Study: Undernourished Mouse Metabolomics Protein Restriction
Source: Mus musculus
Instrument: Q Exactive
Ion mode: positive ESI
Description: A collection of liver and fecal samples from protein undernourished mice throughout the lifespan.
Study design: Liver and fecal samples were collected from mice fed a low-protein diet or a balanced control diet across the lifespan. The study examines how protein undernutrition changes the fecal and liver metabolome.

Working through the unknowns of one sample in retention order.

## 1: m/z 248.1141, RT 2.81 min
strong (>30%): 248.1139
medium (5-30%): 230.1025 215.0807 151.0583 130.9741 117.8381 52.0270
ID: Likely formula C11H13N5O2 ([M+H]+, ion C11H14N5O2+). This scan alone may not settle the call. Confidence 0.83.
Fragment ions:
  215.0807 C10H9N5O+•
  230.1025 C11H12N5O+ (H2O lost)
  248.1139 C11H14N5O2+ (precursor)

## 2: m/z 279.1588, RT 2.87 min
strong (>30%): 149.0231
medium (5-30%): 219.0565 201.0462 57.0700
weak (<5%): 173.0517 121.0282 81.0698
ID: Likely Dibutyl phthalate, CCCCOC(=O)c1ccccc1C(=O)OCCCC or a close isomer (C16H22O4, [M+H]+). Class: Benzene and substituted derivatives. Confidence 0.82.
Structure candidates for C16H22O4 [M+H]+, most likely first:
  Dibutyl phthalate, CCCCOC(=O)c1ccccc1C(=O)OCCCC 0.82
  Diisobutyl phthalate, CC(C)COC(=O)c1ccccc1C(=O)OCC(C)C 0.06
  something else 0.12
Fragment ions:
  57.0700 C4H9+
  121.0282 C7H5O2+
  149.0231 C8H5O3+

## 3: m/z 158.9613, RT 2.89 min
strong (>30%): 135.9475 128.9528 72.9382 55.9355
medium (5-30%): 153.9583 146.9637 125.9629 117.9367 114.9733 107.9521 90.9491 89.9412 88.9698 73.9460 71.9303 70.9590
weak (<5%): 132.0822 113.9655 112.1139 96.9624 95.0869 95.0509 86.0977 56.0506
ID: Reads as inorganic or metal-containing ion. Confidence 0.80.

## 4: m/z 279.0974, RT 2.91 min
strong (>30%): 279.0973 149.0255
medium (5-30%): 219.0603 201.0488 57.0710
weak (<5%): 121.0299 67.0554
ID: Best ion formula, uncertain: C13H15N2O5+. This spectrum alone may not be enough to confirm it. Confidence 0.78.

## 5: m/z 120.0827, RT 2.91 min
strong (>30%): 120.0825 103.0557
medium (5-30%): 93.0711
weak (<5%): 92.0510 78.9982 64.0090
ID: Precursor loses NH3 to 103.0557, HCN to 93.0711, C2H4 to 92.0510. No formula scored well. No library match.

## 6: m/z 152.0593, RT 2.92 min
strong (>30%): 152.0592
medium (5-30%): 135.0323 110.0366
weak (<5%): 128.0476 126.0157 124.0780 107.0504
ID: Precursor loses NH3 to 135.0323. Candidate ion formulas, none certain: C4H11ClN3O+, score 0.13. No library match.

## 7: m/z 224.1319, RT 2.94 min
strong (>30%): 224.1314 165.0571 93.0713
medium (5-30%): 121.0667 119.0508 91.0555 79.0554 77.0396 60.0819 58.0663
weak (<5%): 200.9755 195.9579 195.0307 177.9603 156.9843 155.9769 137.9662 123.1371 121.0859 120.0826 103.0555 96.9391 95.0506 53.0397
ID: Precursor loses C3H9N to 165.0571. By mass alone: 121.0859 C5H13O3+. No formula scored well. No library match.

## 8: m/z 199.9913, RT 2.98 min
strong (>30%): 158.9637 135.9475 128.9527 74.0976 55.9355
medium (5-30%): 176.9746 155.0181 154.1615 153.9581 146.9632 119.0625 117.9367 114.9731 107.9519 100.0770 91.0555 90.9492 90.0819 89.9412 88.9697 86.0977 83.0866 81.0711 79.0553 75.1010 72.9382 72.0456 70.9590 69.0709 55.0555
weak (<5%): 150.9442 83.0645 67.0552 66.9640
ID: Reads as inorganic or metal-containing ion. Confidence 0.80.

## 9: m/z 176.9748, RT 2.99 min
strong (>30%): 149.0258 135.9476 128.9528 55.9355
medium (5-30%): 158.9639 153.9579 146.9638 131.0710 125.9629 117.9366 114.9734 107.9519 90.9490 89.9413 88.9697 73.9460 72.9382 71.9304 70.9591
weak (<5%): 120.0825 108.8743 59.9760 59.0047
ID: Reads as inorganic or metal-containing ion. Confidence 0.80.

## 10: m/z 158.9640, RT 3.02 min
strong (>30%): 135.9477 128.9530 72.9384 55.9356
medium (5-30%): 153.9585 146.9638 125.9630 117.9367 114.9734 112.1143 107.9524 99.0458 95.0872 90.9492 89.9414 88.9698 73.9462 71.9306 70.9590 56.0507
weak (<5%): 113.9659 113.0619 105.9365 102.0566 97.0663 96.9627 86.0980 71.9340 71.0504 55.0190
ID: Reads as inorganic or metal-containing ion. Confidence 0.80.

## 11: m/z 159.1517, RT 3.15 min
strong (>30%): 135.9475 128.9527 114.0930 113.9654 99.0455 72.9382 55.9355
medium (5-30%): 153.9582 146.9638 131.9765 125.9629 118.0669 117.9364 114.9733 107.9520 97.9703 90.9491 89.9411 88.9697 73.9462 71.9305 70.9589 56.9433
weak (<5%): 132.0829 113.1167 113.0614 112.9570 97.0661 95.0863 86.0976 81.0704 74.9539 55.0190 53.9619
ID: Reads as inorganic or metal-containing ion. Confidence 0.80.

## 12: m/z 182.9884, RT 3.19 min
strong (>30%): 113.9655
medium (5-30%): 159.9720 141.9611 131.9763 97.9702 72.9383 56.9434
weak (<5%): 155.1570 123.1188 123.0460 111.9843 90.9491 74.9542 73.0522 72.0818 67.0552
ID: Reads as inorganic or metal-containing ion. Confidence 0.80.

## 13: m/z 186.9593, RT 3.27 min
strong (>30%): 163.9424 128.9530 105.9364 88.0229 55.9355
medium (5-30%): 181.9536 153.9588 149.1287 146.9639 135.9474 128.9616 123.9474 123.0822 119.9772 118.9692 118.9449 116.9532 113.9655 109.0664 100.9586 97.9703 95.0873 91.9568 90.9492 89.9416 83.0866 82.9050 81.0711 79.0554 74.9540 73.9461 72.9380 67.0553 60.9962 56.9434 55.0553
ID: Reads as inorganic or metal-containing ion. Confidence 0.80.

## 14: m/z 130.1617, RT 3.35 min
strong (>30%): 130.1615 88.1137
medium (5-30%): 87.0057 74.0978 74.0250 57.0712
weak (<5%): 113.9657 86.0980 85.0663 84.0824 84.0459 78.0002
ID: Precursor loses C3H6 to 88.1137, C4H8 to 74.0978. No formula scored well. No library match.

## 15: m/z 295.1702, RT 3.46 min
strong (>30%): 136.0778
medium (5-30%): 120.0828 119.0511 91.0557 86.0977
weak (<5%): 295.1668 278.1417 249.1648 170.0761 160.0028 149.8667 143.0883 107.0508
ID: No formula scored well. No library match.
